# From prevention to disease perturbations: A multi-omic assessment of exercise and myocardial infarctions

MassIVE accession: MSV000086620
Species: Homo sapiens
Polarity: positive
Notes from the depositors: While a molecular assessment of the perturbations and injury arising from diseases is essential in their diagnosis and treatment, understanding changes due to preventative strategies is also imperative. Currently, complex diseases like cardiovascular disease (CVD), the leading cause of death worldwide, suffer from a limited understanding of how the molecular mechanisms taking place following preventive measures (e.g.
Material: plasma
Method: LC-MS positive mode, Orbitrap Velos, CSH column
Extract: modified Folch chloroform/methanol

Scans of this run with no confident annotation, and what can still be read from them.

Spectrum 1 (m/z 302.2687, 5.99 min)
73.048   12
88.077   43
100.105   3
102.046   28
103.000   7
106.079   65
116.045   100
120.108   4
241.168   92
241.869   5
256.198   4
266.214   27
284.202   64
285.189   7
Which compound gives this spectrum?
Ion formula probably C17H36NO3+. This scan alone may not settle the call. Some main peaks are unassigned, so the spectrum may be mixed.

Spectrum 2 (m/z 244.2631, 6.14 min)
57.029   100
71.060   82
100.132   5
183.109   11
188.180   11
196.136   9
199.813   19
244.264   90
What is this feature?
Ion formula probably C15H34NO+. This scan alone may not settle the call. Some main peaks are unassigned, so the spectrum may be mixed.

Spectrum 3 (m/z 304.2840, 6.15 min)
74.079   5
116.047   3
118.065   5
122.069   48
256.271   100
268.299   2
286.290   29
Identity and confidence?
Ion formula probably C17H38NO3+. This scan alone may not settle the call. Some main peaks are unassigned, so the spectrum may be mixed.
